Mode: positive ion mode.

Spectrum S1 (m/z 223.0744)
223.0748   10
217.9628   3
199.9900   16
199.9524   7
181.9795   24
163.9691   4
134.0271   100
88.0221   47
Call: Ranked ion formulas (unconfirmed): C7H15N2O4S+, score 0.23. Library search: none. Retention time: 36 s.

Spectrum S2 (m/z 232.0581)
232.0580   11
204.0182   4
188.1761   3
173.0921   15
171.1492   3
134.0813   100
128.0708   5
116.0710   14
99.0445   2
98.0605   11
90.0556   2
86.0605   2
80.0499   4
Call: Likely formula C5H14NO7P ([M+H]+, ion C5H15NO7P+). Class: Organic phosphoric acids and derivatives. Retention time: 35 s.
Possible structures for C5H14NO7P [M+H]+ (probability): NC(CO)C(O)C(O)COP(=O)(O)O (0.10); NCC(O)C(O)C(O)COP(=O)(O)O (0.05); something else (0.85)
Assigned peaks: 98.0605 = C5H8NO+; 116.0710 = C5H10NO2+; 134.0813 = C5H12NO3+ loss of H3PO4; 232.0580 = precursor

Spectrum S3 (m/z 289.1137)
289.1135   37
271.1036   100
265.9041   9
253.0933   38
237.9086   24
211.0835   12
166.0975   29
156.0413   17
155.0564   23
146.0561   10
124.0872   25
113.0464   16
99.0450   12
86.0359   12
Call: Mass differences fit H2O to 271.1036, 2 H2O to 253.0933. By mass alone: 124.0872 C6H10N3+. No confident formula. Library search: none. Retention time: 39 s.

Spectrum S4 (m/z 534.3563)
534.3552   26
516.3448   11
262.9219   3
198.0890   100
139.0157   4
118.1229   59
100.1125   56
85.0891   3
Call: Likely the lipid LPC 19:2 (C27H52NO7P, [M+H]+). Retention time: 338 s.
Assigned peaks: 100.1125 = C6H14N+; 118.1229 = C6H16NO+; 198.0890 = C6H17NO4P+; 534.3552 = precursor

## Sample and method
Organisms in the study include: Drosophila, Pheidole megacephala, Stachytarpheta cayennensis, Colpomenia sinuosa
MS platform: Q Exactive
Preparation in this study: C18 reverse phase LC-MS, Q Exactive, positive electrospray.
Sample: extract: methanol-water (4:1); method: C18 reverse phase, positive mode, Q Exactive; latitude and longitude as deposited: 21.63 N, 158.05 W; material: insect
Study: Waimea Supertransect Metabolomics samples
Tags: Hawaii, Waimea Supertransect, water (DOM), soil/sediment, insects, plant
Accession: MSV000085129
